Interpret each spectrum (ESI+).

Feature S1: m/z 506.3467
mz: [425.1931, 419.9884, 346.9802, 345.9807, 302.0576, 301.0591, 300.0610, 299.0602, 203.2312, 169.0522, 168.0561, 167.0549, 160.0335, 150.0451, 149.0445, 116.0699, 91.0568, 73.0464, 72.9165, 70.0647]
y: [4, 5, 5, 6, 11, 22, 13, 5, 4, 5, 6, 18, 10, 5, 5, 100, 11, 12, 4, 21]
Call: Small ions: 167.0549 C6H7N4O2+, 116.0699 C5H10NO2+, 70.0647 C4H8N+. Often a marker: 70.0647 (proline immonium); isomers are possible. It comes off at 1.2 min.

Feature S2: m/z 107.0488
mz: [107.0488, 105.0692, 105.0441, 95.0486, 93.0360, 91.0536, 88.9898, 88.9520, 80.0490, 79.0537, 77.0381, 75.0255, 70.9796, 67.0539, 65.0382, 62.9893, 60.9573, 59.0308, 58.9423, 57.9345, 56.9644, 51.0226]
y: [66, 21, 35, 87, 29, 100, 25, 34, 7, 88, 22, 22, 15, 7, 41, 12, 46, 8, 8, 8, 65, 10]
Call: Ion formula C7H7O+; adduct and structure open. It comes off at 2.0 min.

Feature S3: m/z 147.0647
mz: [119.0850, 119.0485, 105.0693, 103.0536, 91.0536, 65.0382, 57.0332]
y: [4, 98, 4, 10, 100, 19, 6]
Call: Small ions: 57.0332 C3H5O+. It comes off at 3.2 min.

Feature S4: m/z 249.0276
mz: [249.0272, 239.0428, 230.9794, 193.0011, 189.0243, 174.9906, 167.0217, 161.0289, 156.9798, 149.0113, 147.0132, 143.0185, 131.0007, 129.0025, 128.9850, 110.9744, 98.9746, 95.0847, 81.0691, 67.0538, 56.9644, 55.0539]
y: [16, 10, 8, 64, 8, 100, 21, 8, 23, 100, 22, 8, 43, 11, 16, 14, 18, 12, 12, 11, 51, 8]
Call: Small ions: 67.0538 C5H7+, 55.0539 C4H7+. It comes off at 2.7 min.

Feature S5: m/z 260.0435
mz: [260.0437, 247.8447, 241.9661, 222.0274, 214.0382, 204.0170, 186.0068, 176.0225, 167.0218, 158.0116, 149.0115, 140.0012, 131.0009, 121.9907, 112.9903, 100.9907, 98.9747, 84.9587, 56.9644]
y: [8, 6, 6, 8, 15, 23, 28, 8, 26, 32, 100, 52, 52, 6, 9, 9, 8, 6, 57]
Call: Neutral losses: CH2O2 to 214.0382, C5H7NO3 to 131.0009, C8H13NO5 to 56.9644. It comes off at 2.5 min.

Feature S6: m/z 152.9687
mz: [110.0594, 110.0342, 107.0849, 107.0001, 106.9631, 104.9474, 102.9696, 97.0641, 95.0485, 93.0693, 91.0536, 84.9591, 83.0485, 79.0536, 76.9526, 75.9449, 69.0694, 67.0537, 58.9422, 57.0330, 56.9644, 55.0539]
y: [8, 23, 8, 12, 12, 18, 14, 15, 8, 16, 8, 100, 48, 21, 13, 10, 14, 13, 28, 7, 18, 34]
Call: Neutral losses: CH2O2 to 106.9631. It comes off at 0.8 min.

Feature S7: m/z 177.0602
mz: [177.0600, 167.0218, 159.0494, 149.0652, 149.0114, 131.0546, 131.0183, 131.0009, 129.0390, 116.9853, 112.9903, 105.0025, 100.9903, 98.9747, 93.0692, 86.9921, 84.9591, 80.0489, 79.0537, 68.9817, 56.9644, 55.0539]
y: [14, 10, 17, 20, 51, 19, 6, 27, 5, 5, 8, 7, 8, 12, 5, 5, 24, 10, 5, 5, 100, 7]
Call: Neutral losses: H2O to 159.0494, CO to 149.0652, CH2O2 to 131.0546. It comes off at 3.0 min.

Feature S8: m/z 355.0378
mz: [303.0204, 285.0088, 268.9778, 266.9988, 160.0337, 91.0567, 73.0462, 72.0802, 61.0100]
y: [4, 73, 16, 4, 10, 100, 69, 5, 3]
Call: Reads as siloxane background ion. It comes off at 1.2 min.

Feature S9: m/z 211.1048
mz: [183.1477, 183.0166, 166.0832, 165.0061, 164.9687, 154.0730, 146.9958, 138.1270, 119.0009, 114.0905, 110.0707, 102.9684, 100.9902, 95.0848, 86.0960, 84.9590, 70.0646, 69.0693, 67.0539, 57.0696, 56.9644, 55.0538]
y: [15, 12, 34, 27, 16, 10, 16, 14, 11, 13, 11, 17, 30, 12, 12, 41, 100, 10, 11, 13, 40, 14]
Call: Best ion formula, uncertain: C8H16N2NaO3+. This ion alone may not settle the call. It comes off at 1.7 min.

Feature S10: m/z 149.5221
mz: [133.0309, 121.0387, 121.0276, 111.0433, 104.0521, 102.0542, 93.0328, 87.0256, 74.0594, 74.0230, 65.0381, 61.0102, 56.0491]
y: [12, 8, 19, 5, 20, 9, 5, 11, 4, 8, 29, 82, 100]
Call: No confident match or formula. It comes off at 1.9 min.

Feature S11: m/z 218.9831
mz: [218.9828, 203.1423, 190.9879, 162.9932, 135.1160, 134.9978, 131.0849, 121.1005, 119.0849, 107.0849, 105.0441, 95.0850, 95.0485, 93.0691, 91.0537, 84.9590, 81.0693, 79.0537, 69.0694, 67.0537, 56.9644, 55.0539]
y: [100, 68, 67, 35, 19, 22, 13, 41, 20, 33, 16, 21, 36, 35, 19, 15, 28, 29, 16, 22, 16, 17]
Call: Best ion formula, uncertain: C7H4N2NaO3S+. This spectrum alone may not be enough to confirm it. Some main peaks are unassigned, so the spectrum may be mixed. It comes off at 0.8 min.

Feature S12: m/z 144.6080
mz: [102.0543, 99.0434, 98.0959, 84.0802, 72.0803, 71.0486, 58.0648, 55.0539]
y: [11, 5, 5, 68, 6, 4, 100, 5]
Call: Not annotated. It comes off at 1.3 min.

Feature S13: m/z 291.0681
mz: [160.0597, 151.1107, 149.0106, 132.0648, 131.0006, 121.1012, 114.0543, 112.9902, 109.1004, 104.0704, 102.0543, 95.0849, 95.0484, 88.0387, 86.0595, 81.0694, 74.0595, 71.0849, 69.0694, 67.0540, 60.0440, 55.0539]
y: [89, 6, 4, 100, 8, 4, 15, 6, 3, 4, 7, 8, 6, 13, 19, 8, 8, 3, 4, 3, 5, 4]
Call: Small ions: 160.0597 C6H10NO4+, 132.0648 C5H10NO3+, 114.0543 C5H8NO2+, 102.0543 C4H8NO2+, 95.0849 C7H11+, 95.0484 C6H7O+, 88.0387 C3H6NO2+, 86.0595 C4H8NO+, 81.0694 C6H9+, 74.0595 C3H8NO+. It comes off at 1.4 min.

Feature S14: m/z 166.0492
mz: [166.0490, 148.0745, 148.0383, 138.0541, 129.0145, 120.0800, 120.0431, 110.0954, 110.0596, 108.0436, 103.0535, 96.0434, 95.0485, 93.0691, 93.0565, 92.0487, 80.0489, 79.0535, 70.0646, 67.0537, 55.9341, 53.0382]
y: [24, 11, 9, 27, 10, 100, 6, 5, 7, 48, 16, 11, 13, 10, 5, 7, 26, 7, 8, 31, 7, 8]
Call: Best ion formula, uncertain: C8H8NO3+. It comes off at 0.2 min.
Annotated peaks: 53.0382 C4H5+; 67.0537 C5H7+ loss of C3HNO3; 79.0535 C6H7+ loss of C2HNO3; 80.0489 C5H6N+ loss of C3H2O3; 92.0487 C6H6N+ loss of C2H2O3; 95.0485 C6H7O+ loss of C2HNO2; 96.0434 C5H6NO+ loss of C3H2O2; 108.0436 C6H6NO+ loss of C2H2O2; 110.0596 C6H8NO+ loss of C2O2; 120.0431 C7H6NO+ loss of CH2O2; 138.0541 C7H8NO2+ loss of CO; 148.0383 C8H6NO2+ loss of H2O; 166.0490 C8H8NO3+ (precursor)

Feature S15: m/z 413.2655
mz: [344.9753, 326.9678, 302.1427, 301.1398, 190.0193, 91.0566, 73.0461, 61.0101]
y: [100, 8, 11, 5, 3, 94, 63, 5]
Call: Ion formula C24H38NaO4+; adduct and structure open. A better scan would help confirm this. Some main peaks are unassigned, so the spectrum may be mixed. It comes off at 2.4 min.

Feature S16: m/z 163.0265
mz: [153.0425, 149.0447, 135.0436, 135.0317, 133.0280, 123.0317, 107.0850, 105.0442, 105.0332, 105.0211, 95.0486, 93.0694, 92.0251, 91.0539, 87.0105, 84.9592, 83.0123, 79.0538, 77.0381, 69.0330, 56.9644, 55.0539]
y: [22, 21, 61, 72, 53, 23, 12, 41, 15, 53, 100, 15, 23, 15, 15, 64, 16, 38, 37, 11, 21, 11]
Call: Neutral losses: CO to 135.0317. Small ions: 83.0123 C4H3O2+, 69.0330 C4H5O+, 55.0539 C4H7+. It comes off at 0.8 min.

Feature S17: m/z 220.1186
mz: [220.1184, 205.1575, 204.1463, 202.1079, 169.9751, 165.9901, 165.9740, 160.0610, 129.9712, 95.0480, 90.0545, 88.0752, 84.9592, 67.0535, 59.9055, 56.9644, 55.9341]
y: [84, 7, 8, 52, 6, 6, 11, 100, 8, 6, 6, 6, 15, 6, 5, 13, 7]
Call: Tentatively Zeatin, CC(=CCNc1nc[nH]c2ncnc1-2)CO or a related isomer (C10H13N5O, [M+H]+). Class: Imidazopyrimidines. It comes off at 2.7 min.
Annotated peaks: 67.0535 C5H7+; 88.0752 C4H10NO+; 95.0480 C6H7O+; 160.0610 C7H6N5+ loss of C3H8O; 202.1079 C10H12N5+ loss of H2O; 220.1184 C10H14N5O+ (precursor)
Chance of each structure for C10H13N5O [M+H]+: Zeatin, CC(=CCNc1nc[nH]c2ncnc1-2)CO (0.33); 2-(5-methyloxolan-2-yl)-7H-purin-6-amine, CC1CCC(c2nc(N)c3[nH]cnc3n2)O1 (0.05); other (0.62)

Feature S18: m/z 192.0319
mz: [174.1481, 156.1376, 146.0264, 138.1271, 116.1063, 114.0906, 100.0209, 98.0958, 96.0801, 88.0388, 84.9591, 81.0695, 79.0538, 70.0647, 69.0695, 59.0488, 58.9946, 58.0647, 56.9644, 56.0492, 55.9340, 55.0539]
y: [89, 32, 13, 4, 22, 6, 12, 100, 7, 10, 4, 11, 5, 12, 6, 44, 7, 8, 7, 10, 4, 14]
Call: Ion formula C6H10NO4S+; adduct and structure open. A better scan would help confirm this. Some main peaks are unassigned, so the spectrum may be mixed. It comes off at 1.8 min.

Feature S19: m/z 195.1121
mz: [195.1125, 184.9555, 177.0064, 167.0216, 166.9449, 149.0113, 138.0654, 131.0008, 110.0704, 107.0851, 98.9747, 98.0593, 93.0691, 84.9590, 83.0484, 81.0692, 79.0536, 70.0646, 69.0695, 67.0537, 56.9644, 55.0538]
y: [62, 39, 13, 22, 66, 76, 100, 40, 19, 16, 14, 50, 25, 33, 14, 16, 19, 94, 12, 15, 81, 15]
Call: Best ion formula, uncertain: C10H15N2O2+. Some main peaks are unassigned, so the spectrum may be mixed. It comes off at 0.2 min.

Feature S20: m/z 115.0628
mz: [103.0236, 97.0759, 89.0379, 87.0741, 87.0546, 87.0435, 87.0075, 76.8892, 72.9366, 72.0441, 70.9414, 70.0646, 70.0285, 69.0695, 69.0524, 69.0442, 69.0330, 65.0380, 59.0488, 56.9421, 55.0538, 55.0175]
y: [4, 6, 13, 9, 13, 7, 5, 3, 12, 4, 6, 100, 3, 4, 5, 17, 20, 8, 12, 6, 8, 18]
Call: Small ions: 87.0435 C4H7O2+, 70.0646 C4H8N+, 69.0442 C3H5N2+, 69.0330 C4H5O+, 59.0488 C3H7O+, 55.0538 C4H7+, 55.0175 C3H3O+. Often a marker: 70.0646 (proline immonium); isomers are possible. It comes off at 1.1 min.

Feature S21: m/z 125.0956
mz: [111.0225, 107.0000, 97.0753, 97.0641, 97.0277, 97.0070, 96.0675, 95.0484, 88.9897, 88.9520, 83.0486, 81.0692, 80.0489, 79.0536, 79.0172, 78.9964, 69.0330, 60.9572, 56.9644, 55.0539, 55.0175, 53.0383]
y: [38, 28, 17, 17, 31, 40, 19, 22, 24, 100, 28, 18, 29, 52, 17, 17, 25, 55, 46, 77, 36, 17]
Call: Best ion formula, uncertain: C8H13O+. Some main peaks are unassigned, so the spectrum may be mixed. It comes off at 0.4 min.

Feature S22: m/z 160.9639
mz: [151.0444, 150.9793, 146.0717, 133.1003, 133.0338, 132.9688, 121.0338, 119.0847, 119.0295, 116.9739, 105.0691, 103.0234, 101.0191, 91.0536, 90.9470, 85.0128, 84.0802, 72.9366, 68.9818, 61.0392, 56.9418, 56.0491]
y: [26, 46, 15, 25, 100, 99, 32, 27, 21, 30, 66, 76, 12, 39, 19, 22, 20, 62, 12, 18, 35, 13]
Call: Neutral losses: CO to 132.9688, CO2 to 116.9739. It comes off at 1.2 min.

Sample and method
Organism or sample type: Homo sapiens
Mass spectrometer: Orbitrap Fusion Lumos
Sample: extract: cold ethanol protein precipitation; method: C18 HSS T3, positive mode; material: plasma (NIST SRM 1950)
Title: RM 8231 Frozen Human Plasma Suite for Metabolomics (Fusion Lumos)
